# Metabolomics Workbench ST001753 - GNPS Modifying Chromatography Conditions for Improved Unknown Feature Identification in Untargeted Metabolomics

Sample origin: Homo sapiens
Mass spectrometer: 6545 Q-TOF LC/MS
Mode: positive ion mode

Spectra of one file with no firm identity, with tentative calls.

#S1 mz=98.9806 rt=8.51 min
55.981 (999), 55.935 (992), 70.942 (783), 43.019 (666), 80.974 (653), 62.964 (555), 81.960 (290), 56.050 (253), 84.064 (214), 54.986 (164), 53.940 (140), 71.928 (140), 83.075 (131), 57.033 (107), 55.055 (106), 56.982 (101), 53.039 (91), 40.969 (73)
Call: Likely inorganic or metal-containing ion. Confidence 0.65.

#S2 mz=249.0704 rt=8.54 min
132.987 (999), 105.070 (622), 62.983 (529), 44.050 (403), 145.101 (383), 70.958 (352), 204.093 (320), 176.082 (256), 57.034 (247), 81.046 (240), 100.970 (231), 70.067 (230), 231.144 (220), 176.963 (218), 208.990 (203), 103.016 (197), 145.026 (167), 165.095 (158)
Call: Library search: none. No confident formula. Fragments with one fitting formula: 105.070 C8H9+, 57.034 C3H5O+, 44.050 C2H6N+.

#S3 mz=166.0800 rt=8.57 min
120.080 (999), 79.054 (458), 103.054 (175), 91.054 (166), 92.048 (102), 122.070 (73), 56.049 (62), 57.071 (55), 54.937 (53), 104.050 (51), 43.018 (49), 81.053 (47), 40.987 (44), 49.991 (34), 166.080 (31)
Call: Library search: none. No confident formula. Fragments with one fitting formula: 91.054 C7H7+.

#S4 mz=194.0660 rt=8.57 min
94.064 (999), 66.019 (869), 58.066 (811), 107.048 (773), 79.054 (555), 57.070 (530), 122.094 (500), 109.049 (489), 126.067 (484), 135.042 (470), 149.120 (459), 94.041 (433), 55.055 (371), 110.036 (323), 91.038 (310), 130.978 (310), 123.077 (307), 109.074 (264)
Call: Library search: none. No confident formula.

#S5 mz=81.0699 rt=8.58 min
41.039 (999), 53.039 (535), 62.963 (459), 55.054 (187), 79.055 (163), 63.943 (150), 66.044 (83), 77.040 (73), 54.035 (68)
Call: The ion at 41.039 would be the monomer if this is a proton-bound dimer. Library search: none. No confident formula. Precursor loses C2H4 to 53.039. Fragments with one fitting formula: 55.054 C4H7+.

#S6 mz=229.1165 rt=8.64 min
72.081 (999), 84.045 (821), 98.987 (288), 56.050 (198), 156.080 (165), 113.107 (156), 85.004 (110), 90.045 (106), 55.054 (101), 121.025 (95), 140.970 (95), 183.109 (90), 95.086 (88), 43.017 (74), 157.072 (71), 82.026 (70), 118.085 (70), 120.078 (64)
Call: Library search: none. No confident formula. Fragments with one fitting formula: 113.107 C6H13N2+, 95.086 C7H11+, 72.081 C4H10N+, 56.050 C3H6N+, 55.054 C4H7+.

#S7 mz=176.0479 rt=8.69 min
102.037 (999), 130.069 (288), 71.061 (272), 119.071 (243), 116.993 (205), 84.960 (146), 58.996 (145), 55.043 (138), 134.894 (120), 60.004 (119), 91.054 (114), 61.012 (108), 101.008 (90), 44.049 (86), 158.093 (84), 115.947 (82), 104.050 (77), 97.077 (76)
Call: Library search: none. No confident formula. Fragments with one fitting formula: 71.061 C3H7N2+.

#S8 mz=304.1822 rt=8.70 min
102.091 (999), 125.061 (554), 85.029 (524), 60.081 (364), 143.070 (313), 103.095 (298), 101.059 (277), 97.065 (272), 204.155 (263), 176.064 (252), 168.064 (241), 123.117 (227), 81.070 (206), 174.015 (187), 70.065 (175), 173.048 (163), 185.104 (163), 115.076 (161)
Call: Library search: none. No confident formula. Fragments with one fitting formula: 102.091 C5H12NO+, 101.059 C5H9O2+, 85.029 C4H5O2+, 81.070 C6H9+, 70.065 C4H8N+, 60.081 C3H10N+.

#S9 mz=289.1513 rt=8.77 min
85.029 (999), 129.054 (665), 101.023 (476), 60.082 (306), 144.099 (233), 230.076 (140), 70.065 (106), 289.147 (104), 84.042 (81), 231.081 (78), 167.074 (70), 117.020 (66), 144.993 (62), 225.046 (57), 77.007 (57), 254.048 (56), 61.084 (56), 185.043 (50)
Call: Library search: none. No confident formula. Fragments with one fitting formula: 101.023 C4H5O3+, 70.065 C4H8N+.

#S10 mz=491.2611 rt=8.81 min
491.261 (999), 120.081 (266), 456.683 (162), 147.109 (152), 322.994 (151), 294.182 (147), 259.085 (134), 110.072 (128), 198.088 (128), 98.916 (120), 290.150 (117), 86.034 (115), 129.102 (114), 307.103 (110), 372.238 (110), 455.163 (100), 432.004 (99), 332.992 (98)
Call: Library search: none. No confident formula. Fragments with one fitting formula: 129.102 C6H13N2O+, 120.081 C8H10N+.

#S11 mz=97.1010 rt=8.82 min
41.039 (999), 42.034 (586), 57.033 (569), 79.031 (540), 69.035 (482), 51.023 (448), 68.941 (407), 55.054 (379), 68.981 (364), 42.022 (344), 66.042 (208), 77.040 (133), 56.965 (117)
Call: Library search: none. No confident formula. Precursor loses C3H6 to 55.054, C4H8 to 41.039. Fragments with one fitting formula: 55.054 C4H7+.

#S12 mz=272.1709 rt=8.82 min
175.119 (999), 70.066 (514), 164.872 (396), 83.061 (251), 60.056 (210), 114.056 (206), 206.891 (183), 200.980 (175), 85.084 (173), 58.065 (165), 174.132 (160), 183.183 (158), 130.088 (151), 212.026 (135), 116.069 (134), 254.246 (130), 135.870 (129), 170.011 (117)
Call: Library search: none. No confident formula. Fragments with one fitting formula: 83.061 C4H7N2+, 58.065 C3H8N+.

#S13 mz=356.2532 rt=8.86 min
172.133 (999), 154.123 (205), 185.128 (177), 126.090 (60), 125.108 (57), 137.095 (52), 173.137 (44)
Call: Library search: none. No confident formula. Fragments with one fitting formula: 172.133 C9H18NO2+, 154.123 C9H16NO+.

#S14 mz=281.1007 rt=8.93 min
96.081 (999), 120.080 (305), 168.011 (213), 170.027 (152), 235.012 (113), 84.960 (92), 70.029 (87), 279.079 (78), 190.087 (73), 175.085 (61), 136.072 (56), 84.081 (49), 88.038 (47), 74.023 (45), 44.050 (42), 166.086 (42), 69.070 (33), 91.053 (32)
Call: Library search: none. No confident formula. Fragments with one fitting formula: 120.080 C8H10N+, 96.081 C6H10N+, 70.029 C3H4NO+.

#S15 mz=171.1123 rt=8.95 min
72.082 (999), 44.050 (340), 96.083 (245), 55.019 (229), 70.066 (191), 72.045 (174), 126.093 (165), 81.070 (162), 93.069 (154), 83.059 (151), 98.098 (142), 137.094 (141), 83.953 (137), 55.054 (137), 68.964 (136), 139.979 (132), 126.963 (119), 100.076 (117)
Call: Tentative composition C8H15N2O2+.

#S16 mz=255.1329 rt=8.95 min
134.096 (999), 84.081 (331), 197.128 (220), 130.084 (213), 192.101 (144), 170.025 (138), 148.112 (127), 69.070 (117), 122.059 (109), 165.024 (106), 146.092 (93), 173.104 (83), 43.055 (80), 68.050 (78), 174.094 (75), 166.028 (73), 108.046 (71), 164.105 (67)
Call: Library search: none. No confident formula. Fragments with one fitting formula: 148.112 C10H14N+, 146.092 C5H12N3O2+, 134.096 C9H12N+, 84.081 C5H10N+.

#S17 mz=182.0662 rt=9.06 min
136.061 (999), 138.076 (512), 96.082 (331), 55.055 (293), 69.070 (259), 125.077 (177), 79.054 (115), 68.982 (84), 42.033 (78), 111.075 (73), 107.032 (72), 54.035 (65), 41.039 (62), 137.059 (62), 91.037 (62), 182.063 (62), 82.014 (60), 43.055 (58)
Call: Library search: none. No confident formula. Precursor loses CO2 to 138.076, CH2O2 to 136.061. Fragments with one fitting formula: 42.033 C2H4N+.

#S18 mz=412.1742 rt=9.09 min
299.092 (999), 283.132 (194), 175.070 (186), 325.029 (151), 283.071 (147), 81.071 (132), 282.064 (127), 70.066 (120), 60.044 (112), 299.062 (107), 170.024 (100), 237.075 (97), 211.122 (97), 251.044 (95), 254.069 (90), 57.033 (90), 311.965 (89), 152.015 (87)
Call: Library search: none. No confident formula. Precursor loses C5H7NO3 to 283.132. Fragments with one fitting formula: 57.033 C3H5O+.

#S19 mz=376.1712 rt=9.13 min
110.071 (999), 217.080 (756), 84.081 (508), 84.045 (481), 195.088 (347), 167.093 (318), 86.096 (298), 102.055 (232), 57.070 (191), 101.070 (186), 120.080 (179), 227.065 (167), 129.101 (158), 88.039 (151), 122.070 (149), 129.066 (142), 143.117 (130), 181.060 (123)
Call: Tentative composition C15H26N3O8+. Confidence 0.58.
Structure candidates for C15H25N3O8 [M+H]+, most likely first: Glu-Asp-Ile, CCC(C)C(NC(=O)C(CC(=O)O)NC(=O)C(N)CCC(=O)O)C(=O)O, p=0.12; Glu-Asp-Leu, CC(C)CC(NC(=O)C(CC(=O)O)NC(=O)C(N)CCC(=O)O)C(=O)O, p=0.10; Asp-Glu-Leu, CC(C)CC(NC(=O)C(CCC(=O)O)NC(=O)C(N)CC(=O)O)C(=O)O, p=0.05; Asp-Glu-Ile, CCC(C)C(NC(=O)C(CCC(=O)O)NC(=O)C(N)CC(=O)O)C(=O)O, p=0.05; other, p=0.68
Fragment ions: 195.088: C10H13NO3+•; 181.060: C8H9N2O3+ loss of C7H17NO5; 143.117: C7H15N2O+; 129.101: C6H13N2O+; 129.066: C5H9N2O2+; 122.070: C6H8N3+; 120.080: C8H10N+; 110.071: C5H8N3+; 102.055: C4H8NO2+; 101.070: C4H9N2O+; 88.039: C3H6NO2+; 86.096: C5H12N+; 84.081: C5H10N+; 57.070: C4H9+

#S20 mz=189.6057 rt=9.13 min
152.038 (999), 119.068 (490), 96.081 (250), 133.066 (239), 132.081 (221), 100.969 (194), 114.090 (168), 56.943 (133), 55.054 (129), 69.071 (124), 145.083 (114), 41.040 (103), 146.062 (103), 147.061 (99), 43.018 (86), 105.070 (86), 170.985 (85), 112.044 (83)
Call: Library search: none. No confident formula.

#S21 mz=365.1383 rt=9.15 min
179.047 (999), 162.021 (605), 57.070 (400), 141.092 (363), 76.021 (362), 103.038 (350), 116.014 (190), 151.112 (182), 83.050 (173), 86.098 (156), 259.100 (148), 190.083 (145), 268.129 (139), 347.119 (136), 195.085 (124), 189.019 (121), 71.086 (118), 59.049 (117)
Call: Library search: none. No confident formula. Fragments with one fitting formula: 151.112 C10H15O+, 59.049 C3H7O+, 57.070 C4H9+.

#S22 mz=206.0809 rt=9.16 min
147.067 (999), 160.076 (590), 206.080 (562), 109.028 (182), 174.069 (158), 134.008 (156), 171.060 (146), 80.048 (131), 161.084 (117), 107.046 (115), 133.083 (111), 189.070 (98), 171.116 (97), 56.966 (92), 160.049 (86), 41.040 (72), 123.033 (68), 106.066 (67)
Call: Ion C11H12NO3+, likely [M+H]+ of C11H11NO3; structure open. Likely class: Indoles and derivatives. Confidence 0.81.
Fragment ions: 206.080: precursor; 161.084: C10H11NO+•; 160.076: C10H10NO+ loss of CH2O2; 147.067: C9H9NO+•; 109.028: C6H5O2+ loss of C5H7NO

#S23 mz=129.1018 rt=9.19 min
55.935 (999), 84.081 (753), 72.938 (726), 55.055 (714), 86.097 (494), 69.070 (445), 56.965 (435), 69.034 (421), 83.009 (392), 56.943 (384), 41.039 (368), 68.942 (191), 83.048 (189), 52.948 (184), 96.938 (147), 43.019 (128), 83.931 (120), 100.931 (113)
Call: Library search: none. No confident formula. Precursor loses HNCO to 86.097, CH3NO to 84.081. Fragments with one fitting formula: 84.081 C5H10N+, 69.070 C5H9+, 41.039 C3H5+.

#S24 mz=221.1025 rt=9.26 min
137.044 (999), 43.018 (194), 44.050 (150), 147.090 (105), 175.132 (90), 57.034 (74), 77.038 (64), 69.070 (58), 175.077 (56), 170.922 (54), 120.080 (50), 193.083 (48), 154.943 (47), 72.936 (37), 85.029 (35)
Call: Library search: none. No confident formula. Fragments with one fitting formula: 69.070 C5H9+, 43.018 C2H3O+.

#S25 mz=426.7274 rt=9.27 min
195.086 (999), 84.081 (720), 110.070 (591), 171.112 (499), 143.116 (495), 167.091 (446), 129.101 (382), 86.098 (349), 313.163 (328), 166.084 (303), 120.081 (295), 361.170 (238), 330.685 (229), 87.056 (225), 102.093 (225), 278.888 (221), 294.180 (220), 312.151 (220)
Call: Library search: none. No confident formula. Fragments with one fitting formula: 171.112 C8H15N2O2+, 167.091 C6H15O5+, 120.081 C8H10N+, 84.081 C5H10N+.
